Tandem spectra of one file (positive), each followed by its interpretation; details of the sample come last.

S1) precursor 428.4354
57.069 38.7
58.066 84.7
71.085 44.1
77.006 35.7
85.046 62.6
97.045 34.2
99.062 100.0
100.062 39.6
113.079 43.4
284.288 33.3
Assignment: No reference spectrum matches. No formula scored well. It comes off at 16.1 min.

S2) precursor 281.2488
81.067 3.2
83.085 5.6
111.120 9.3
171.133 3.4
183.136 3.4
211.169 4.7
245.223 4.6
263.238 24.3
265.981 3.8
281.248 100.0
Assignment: Ion C18H33O2+, likely [M+H]+ of C18H32O2; structure open. It comes off at 16.2 min.
Peak formulas, by exact mass: 281.248 C18H33O2+ precursor; 263.238 C18H31O+ (H2O lost); 211.169 C13H23O2+ (C5H10 lost); 83.085 C6H11+

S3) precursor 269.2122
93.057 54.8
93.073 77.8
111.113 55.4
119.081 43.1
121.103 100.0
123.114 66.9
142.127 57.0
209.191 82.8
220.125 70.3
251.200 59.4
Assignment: Tentative composition C16H29O3+. Much of the strong signal is not assigned to this ion. It comes off at 16.3 min.

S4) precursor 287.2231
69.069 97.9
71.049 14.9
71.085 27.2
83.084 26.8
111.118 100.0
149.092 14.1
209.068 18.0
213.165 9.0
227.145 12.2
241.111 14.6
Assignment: [M+H]+ of C16H30O4, probably 2,2,4-Trimethyl-1,3-pentadienol diisobutyrate, CC(C)C(=O)OCC(C)(C)C(OC(=O)C(C)C)C(C)C. Class: Carboxylic acids and derivatives. It comes off at 16.4 min.
Ranked candidates for C16H30O4 [M+H]+: 2,2,4-Trimethyl-1,3-pentadienol diisobutyrate, CC(C)C(=O)OCC(C)(C)C(OC(=O)C(C)C)C(C)C 0.87; none of these 0.13
Peak formulas, by exact mass: 111.118 C8H15+; 71.085 C5H11+; 71.049 C4H7O+; 69.069 C5H9+

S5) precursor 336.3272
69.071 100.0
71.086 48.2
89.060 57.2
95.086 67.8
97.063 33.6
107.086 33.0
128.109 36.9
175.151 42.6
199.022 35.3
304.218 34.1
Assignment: A weak lead: FA 22:2 amide, C22H41NO, [M+H]+. Much of the strong signal is not assigned to this ion. It comes off at 16.1 min.

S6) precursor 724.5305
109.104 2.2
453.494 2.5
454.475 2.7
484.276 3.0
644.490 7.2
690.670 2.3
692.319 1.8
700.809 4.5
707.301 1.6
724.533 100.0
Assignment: Tentative composition C41H75NO7P+. It comes off at 16.1 min.

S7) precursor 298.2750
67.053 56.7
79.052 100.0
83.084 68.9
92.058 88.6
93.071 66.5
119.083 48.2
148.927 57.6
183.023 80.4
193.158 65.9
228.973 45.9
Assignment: Ion formula C18H36NO2+; adduct and structure open. Much of the strong signal is not assigned to this ion. It comes off at 16.2 min.

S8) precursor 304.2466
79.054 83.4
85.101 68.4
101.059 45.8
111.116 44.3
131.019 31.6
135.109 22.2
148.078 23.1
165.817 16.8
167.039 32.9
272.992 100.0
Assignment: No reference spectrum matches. No formula scored well. It comes off at 16.3 min.

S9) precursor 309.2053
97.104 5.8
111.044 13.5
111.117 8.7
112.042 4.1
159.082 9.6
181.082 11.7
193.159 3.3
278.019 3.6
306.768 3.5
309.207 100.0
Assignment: Ion formula C16H30NaO4+; adduct and structure open. This scan alone may not settle the call. It comes off at 16.3 min.

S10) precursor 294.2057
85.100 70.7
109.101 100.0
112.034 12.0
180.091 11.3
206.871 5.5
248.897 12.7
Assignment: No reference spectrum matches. Ranked ion formulas (unconfirmed): C17H28NO3+ (score 0.21, explains 59%). It comes off at 16.1 min.

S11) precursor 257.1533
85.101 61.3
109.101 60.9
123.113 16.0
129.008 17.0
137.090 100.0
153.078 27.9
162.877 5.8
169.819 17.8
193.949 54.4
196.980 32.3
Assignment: Tentative composition C15H22NaO2+. This scan alone may not settle the call. Much of the strong signal is not assigned to this ion. It comes off at 16.2 min.

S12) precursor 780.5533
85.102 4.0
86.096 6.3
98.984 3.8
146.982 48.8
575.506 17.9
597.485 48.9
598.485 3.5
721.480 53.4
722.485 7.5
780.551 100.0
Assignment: A weak lead: PC 34:2, C42H80NO8P, [M+Na]+. It comes off at 16.4 min.
Peak formulas, by exact mass: 780.551 C42H80NNaO8P+ precursor; 721.480 C39H71NaO8P+ (C3H9N lost); 146.982 C2H5NaO4P+; 86.096 C5H12N+; 85.102 C6H13+

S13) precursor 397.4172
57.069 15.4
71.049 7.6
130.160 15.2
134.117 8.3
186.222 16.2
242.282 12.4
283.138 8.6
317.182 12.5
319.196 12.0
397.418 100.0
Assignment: Tentative composition C25H53N2O+. This scan alone may not settle the call. It comes off at 16.1 min.

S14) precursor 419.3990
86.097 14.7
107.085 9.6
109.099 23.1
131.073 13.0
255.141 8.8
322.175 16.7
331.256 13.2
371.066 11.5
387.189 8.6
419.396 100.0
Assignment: Tentative composition C25H52N2NaO+. This ion alone may not settle the call. It comes off at 16.3 min.

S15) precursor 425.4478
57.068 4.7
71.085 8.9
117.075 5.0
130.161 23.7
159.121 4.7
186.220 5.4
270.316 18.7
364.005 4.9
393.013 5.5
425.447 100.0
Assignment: Tentative composition C27H57N2O+. It comes off at 16.1 min.
Ranked candidates for C27H56N2O [M+H]+: 1-octadecyl-3-octylurea, CCCCCCCCCCCCCCCCCCNC(=O)NCCCCCCCC 0.15; hexacosylurea, CCCCCCCCCCCCCCCCCCCCCCCCCCNC(N)=O 0.07; none of these 0.78
Peak formulas, by exact mass: 425.447 C27H57N2O+ precursor; 270.316 C18H40N+; 130.161 C8H20N+; 71.085 C5H11+

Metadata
Instrument: 6545 Q-TOF LC/MS
Study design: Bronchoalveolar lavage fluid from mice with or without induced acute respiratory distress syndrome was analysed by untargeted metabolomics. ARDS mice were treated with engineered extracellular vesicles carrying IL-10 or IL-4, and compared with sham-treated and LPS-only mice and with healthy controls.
Run type: blank
Dataset: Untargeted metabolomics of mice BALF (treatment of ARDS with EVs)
